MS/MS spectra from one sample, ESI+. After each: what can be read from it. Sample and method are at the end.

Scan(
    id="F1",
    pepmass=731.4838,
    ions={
    115.040: (13.8, "C5H7O3+"),
    129.099: 11.3,
    191.036: (12.3, "C10H7O4+"),
    195.005: 100.0,
    196.002: 13.8,
    199.112: 11.5,
    244.868: 13.8,
    249.145: (15.5, "C13H22NaO3+"),
    251.151: 14.6,
    270.189: 11.9,
    295.086: 12.3,
    307.959: 13.8,
    396.107: 13.6,
    401.199: 13.6,
    430.704: 11.3,
    486.249: 12.9,
    537.483: 31.1,
    731.486: (27.1, "precursor")
}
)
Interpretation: Tentative composition C37H73NaO10P+. RT = 125 s

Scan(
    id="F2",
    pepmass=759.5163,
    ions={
    97.098: 10.9,
    123.115: 10.5,
    180.073: 11.1,
    184.069: 21.9,
    195.003: (100.0, "C3H9NaO6P+"),
    281.102: 10.5,
    307.956: 10.5,
    309.105: 11.2,
    323.174: 11.6,
    343.912: 10.7,
    371.096: 11.8,
    375.698: 11.2,
    396.756: 12.8,
    489.027: 11.2,
    565.517: 19.1,
    566.521: 11.1,
    587.495: 17.4,
    759.515: (18.4, "precursor")
}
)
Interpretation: Ion C39H77NaO10P+, likely [M+Na]+ of C39H77O10P; structure open. Class: Glycerophospholipids. Estimated probability 0.74. RT = 132 s

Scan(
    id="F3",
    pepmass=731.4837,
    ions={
    60.003: 6.6,
    120.965: 4.8,
    123.113: 5.3,
    164.935: 5.3,
    176.996: 4.9,
    193.039: 5.7,
    195.002: (100.0, "C3H9NaO6P+"),
    195.033: 4.8,
    196.006: 12.9,
    357.158: 6.0,
    371.184: 5.3,
    537.489: 16.3,
    538.489: 9.1,
    539.497: 5.2,
    540.495: 5.1,
    559.474: 6.9,
    560.474: 6.6,
    731.484: (21.2, "precursor")
}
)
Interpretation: Tentative composition C37H73NaO10P+. RT = 134 s

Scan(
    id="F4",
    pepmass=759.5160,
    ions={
    109.097: 14.8,
    111.115: (10.1, "C8H15+"),
    123.122: 15.1,
    125.910: 13.9,
    176.990: 11.0,
    195.002: (100.0, "C3H9NaO6P+"),
    255.050: 12.5,
    277.170: 11.7,
    341.014: 11.6,
    401.199: 11.0,
    419.756: 13.9,
    556.319: 12.5,
    565.521: 17.4,
    566.528: 25.3,
    587.501: 11.6,
    588.041: 10.0,
    622.550: 11.6,
    759.509: (30.6, "precursor")
}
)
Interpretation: Tentative composition C39H77NaO10P+. RT = 136 s

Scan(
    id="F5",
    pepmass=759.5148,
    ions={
    93.070: (7.3, "C7H9+"),
    109.100: 5.9,
    138.135: 5.9,
    162.815: 5.9,
    184.078: 8.2,
    194.882: 5.8,
    195.003: (100.0, "C3H9NaO6P+"),
    196.008: 8.4,
    287.156: 6.0,
    301.171: 6.1,
    367.193: 6.8,
    433.232: 5.9,
    503.302: (7.9, "C22H48O10P+"),
    565.519: 6.7,
    566.516: 11.8,
    567.540: (5.7, "C36H71O4+ (C3H6NaO6P lost)"),
    587.499: 6.7,
    759.512: (16.6, "precursor")
}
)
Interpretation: Tentative composition C39H77NaO10P+. RT = 140 s

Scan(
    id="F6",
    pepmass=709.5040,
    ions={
    95.084: (4.0, "C7H11+"),
    109.101: (9.6, "C8H13+"),
    123.118: (5.3, "C9H15+"),
    125.136: 4.5,
    141.163: (4.1, "C10H21+"),
    147.981: 2.8,
    151.147: (5.9, "C11H19+"),
    155.010: (5.1, "C3H8O5P+"),
    228.095: 2.9,
    239.234: 3.3,
    299.259: (7.2, "C18H35O3+"),
    313.268: 10.2,
    314.275: 4.9,
    520.087: 2.8,
    537.486: 100.0,
    538.492: 32.4,
    539.494: 9.5,
    689.707: 3.4
}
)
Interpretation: Ion C37H74O10P+, likely [M+H]+ of C37H73O10P; structure open. Class: Glycerophospholipids. Estimated probability 0.74. RT = 142 s

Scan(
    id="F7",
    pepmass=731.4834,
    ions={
    109.911: 2.9,
    151.149: 2.7,
    195.002: (100.0, "C3H9NaO6P+"),
    196.007: 5.5,
    197.006: 3.3,
    255.234: 2.6,
    301.140: 2.6,
    401.207: 3.7,
    415.228: 3.0,
    475.253: 3.1,
    537.488: 18.2,
    538.492: 6.6,
    539.493: 3.4,
    559.475: 4.4,
    577.484: 5.5,
    589.513: 5.9,
    590.521: 3.6,
    731.480: (18.4, "precursor")
}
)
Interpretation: Tentative composition C37H73NaO10P+. RT = 148 s

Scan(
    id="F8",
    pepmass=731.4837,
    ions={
    49.992: 2.8,
    95.083: 4.3,
    97.102: 2.4,
    151.088: 2.5,
    176.993: 6.2,
    177.994: 3.5,
    195.002: (100.0, "C3H9NaO6P+"),
    195.031: (5.2, "C9H7O5+"),
    196.005: 6.6,
    395.241: 3.5,
    475.239: 2.6,
    489.254: 2.4,
    537.486: 14.2,
    538.494: 6.1,
    559.471: 6.1,
    577.490: 3.3,
    589.524: 2.6,
    731.483: (17.7, "precursor")
}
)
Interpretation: Ion C37H73NaO10P+, likely [M+Na]+ of C37H73O10P; structure open. Class: Glycerophospholipids. Estimated probability 0.90. RT = 150 s

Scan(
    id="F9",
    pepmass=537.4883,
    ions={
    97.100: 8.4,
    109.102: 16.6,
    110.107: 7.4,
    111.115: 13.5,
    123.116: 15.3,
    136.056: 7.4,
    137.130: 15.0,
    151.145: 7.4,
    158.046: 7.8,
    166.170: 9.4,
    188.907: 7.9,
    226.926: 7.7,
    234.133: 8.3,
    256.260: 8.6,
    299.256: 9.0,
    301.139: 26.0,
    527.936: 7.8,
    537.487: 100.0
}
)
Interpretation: Small ions: 111.115 C8H15+, 97.100 C7H13+. RT = 153 s

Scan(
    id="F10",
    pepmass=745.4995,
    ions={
    151.149: (4.1, "C11H19+"),
    158.134: 5.2,
    176.991: 6.8,
    195.003: 100.0,
    196.004: 5.6,
    255.053: 4.3,
    296.988: 3.9,
    309.022: 4.1,
    315.019: 4.2,
    367.289: 3.8,
    437.301: 3.8,
    458.175: 4.4,
    551.500: 13.1,
    552.503: 8.1,
    573.479: 6.2,
    592.489: 4.6,
    743.323: 4.3,
    745.500: (14.6, "precursor")
}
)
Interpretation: Tentative composition C38H75NaO10P+. RT = 166 s

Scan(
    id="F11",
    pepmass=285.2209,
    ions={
    105.069: (5.0, "C8H9+ (C12H20O lost)"),
    107.085: (5.4, "C8H11+ (C12H18O lost)"),
    109.100: (6.9, "C8H13+ (C12H16O lost)"),
    121.099: (4.9, "C9H13+ (C11H16O lost)"),
    131.086: (7.7, "C10H11+ (C10H18O lost)"),
    143.084: (6.2, "C11H11+ (C9H18O lost)"),
    145.099: 8.5,
    147.080: (4.8, "C10H11O+ (C10H18 lost)"),
    157.101: (4.9, "C12H13+ (C8H16O lost)"),
    159.079: (4.7, "C11H11O+ (C9H18 lost)"),
    160.087: 4.6,
    173.133: (6.1, "C13H17+ (C7H12O lost)"),
    177.126: (6.4, "C12H17O+ (C8H12 lost)"),
    201.126: (8.6, "C14H17O+ (C6H12 lost)"),
    215.142: (4.5, "C15H19O+ (C5H10 lost)"),
    229.160: (5.1, "C16H21O+ (C4H8 lost)"),
    283.204: 8.5,
    285.221: (100.0, "precursor")
}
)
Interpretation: Tentative composition C20H29O+. Estimated probability 0.66. RT = 170 s

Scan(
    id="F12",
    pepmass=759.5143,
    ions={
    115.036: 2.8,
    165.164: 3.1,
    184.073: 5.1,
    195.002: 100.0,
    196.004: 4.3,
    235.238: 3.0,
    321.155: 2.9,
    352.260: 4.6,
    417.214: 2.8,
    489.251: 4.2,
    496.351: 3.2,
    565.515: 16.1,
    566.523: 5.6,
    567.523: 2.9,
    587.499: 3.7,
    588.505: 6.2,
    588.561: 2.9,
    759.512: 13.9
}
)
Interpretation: Ion C39H77NaO10P+, likely [M+Na]+ of C39H77O10P; structure open. Class: Glycerophospholipids. Estimated probability 0.74. RT = 171 s

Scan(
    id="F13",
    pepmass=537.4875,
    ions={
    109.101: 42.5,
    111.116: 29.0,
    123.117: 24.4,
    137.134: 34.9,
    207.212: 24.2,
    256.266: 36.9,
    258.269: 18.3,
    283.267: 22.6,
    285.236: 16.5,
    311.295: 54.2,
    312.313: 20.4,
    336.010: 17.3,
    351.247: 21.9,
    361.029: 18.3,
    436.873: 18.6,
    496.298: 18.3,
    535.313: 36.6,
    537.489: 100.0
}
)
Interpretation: Tentative composition C34H65O4+. Much of the strong signal is not assigned to this ion. RT = 185 s

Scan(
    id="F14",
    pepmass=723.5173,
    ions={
    95.085: (7.1, "C7H11+"),
    109.099: 7.4,
    123.114: 7.4,
    126.133: 5.7,
    137.130: 7.0,
    215.138: 4.3,
    284.710: 5.1,
    299.255: (9.6, "C18H35O3+"),
    327.286: (5.2, "C20H39O3+"),
    475.964: 4.7,
    537.483: 14.3,
    538.495: 5.8,
    551.417: 5.9,
    551.503: (100.0, "C35H67O4+ (C3H9O6P lost)"),
    552.504: 31.7,
    552.603: 4.9,
    553.508: 10.6,
    683.479: (4.4, "C35H72O10P+ (C3H4 lost)")
}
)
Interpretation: Ion C38H76O10P+, likely [M+H]+ of C38H75O10P; structure open. Class: Glycerophospholipids. Estimated probability 0.90. RT = 195 s

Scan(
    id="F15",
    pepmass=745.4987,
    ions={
    123.119: 4.6,
    123.921: 4.1,
    195.001: 100.0,
    196.006: 6.4,
    239.277: 4.3,
    354.903: 4.4,
    385.337: 4.4,
    388.461: 4.0,
    417.832: 3.9,
    475.239: 4.0,
    475.864: 4.1,
    497.295: (4.8, "C25H47NaO6P+"),
    551.502: 20.7,
    552.502: 5.4,
    560.745: 4.0,
    573.481: 6.7,
    603.521: 4.5,
    745.500: (13.6, "precursor")
}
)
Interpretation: Tentative composition C38H75NaO10P+. RT = 196 s

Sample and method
Acquired on: maXis
Run type: blank
Study: Cave Bacteria Metabolic Profiling
Tags: Cave Bacteria
